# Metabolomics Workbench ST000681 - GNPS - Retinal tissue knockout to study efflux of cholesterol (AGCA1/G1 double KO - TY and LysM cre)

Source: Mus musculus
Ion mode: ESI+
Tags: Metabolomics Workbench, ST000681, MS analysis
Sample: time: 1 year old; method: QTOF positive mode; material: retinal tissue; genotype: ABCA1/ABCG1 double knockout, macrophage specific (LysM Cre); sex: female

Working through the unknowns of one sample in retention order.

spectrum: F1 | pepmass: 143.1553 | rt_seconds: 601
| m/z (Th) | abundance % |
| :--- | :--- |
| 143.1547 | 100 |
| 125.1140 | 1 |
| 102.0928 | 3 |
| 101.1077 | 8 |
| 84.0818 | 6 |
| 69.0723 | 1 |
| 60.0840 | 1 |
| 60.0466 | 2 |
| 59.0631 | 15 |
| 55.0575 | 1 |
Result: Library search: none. No confident formula. Mass differences fit C3H9N to 84.0818. Fragments with one fitting formula: 101.1077 C5H13N2+, 84.0818 C5H10N+. Commonly read as 84.0818 (lysine or pipecolate immonium), though other structures fit.

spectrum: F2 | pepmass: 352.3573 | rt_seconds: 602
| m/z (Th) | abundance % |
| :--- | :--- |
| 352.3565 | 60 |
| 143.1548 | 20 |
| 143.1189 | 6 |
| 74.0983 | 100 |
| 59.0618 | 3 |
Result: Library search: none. No confident formula. Fragments with one fitting formula: 143.1548 C8H19N2+, 143.1189 C7H15N2O+.

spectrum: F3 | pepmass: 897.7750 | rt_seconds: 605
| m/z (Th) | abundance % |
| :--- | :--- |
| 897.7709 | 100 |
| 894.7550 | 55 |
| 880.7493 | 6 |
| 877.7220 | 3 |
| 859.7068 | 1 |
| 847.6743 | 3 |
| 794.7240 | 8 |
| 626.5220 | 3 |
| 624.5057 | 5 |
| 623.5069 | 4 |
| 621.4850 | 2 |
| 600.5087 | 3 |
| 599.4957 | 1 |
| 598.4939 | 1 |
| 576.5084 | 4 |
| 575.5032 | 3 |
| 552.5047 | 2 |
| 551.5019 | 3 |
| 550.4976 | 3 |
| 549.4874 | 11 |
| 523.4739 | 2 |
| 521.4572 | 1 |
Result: Tentative composition C57H102NO6+. The selected precursor is its M+1 isotope peak.

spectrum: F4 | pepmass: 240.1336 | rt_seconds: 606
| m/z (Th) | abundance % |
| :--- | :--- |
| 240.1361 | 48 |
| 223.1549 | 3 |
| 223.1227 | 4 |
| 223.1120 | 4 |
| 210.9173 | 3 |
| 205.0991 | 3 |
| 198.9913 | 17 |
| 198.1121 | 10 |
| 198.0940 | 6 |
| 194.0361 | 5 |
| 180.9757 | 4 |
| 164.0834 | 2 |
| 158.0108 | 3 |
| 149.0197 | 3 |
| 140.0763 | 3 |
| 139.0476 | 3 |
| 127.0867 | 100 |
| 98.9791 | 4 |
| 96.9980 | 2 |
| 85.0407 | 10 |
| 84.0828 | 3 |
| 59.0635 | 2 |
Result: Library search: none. Candidate ion formulas, none certain: C11H18N3O3+ (39% of fragment height). Fragments with one fitting formula: 85.0407 C3H5N2O+.

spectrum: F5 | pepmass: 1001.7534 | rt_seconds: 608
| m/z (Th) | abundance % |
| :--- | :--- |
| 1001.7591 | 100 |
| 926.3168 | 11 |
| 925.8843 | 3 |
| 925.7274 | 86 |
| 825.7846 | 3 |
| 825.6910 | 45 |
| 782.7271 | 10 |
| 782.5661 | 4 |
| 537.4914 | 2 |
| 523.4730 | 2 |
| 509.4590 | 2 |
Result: Tentative composition C65H102NaO6+.
Peaks: 782.7271 C54H95NaO+•; 1001.7591 precursor

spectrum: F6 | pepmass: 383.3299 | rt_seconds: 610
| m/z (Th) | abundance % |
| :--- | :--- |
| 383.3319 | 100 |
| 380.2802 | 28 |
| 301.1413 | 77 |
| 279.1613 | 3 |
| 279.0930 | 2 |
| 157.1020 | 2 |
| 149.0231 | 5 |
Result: Tentative composition C27H43O+. The call may need more than this one scan. Much of the strong signal is not assigned to this ion.

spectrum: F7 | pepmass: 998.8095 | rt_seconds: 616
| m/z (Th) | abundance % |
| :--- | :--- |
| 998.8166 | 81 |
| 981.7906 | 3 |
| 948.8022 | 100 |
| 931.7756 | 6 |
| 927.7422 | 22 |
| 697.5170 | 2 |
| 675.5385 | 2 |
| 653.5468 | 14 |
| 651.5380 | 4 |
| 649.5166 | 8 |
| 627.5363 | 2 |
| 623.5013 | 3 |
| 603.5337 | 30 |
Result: Tentative composition C65H108NO6+. Estimated probability 0.59.
Peaks: 603.5337 C39H71O4+; 927.7422 C61H99O6+ (loss of C4H9N); 931.7756 C61H103O6+ (loss of C4H5N); 948.8022 C61H106NO6+ (loss of C4H2); 998.8166 precursor

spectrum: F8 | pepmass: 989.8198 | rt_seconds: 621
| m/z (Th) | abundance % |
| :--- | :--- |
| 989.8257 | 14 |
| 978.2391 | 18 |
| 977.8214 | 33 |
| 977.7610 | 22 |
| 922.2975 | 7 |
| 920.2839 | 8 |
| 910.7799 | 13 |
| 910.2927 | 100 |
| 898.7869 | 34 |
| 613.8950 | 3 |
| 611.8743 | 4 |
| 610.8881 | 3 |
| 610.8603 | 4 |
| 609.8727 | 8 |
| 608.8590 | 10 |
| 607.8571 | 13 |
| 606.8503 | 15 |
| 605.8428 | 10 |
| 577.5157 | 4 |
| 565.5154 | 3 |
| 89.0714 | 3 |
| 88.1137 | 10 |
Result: Tentative composition C63H109N2O6+. Another ion of the same compound would help confirm this. Much of the strong signal is not assigned to this ion.

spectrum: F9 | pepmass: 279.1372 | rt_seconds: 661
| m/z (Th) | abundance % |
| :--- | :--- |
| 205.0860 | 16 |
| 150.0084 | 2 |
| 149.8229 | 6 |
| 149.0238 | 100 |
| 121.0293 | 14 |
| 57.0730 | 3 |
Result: Tentative composition C19H19O2+. The call may need more than this one scan. Much of the strong signal is not assigned to this ion.

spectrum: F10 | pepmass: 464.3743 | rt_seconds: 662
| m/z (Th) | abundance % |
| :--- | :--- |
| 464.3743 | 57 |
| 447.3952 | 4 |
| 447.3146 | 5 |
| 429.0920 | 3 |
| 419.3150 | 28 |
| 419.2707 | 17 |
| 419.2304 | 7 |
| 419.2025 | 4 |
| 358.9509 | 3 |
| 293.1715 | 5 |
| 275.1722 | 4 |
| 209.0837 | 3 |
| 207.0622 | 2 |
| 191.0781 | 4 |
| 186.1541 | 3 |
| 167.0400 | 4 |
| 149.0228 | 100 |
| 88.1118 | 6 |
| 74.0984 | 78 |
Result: Tentative composition C28H50NO4+. Class: Benzene and substituted derivatives. Estimated probability 0.68.
Peaks: 149.0228 C8H5O3+; 419.3150 C26H43O4+ (loss of C2H7N); 464.3743 precursor
Possible structures for C28H46O4 [M+NH4]+ (probability): Didecyl phthalate, CCCCCCCCCCOC(=O)c1ccccc1C(=O)OCCCCCCCCCC (0.26); something else (0.74)

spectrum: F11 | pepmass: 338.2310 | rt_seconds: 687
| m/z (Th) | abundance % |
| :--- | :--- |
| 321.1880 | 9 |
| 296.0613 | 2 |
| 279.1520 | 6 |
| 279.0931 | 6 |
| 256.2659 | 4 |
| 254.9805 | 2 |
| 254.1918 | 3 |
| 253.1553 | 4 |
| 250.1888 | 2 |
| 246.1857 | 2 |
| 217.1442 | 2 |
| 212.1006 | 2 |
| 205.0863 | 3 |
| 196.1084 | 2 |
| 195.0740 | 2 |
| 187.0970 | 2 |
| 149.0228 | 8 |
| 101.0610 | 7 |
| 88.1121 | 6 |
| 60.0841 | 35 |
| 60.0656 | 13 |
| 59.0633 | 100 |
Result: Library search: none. No confident formula. Fragments with one fitting formula: 101.0610 C5H9O2+, 88.1121 C5H14N+.

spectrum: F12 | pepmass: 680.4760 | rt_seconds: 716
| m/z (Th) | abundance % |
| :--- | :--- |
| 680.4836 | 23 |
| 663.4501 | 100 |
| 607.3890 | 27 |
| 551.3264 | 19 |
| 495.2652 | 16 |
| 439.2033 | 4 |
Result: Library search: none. Candidate ion formulas, none certain: C35H70NO9S+ (96% of fragment height).

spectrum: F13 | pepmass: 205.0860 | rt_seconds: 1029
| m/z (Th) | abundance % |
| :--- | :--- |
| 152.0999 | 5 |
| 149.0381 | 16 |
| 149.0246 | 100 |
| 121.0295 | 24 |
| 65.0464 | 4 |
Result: [M+H-H2O]+ of C12H14O4; probably Monobutyl phthalate, CCCCOC(=O)c1ccccc1C(=O)O or a near isomer. Class: Benzene and substituted derivatives. Estimated probability 0.84.
Peaks: 121.0295 C7H5O2+ (loss of C5H8O); 149.0246 C8H5O3+ (loss of C4H8)
Possible structures for C12H14O4 [M+H-H2O]+ (probability): Monobutyl phthalate, CCCCOC(=O)c1ccccc1C(=O)O (0.40); something else (0.60)
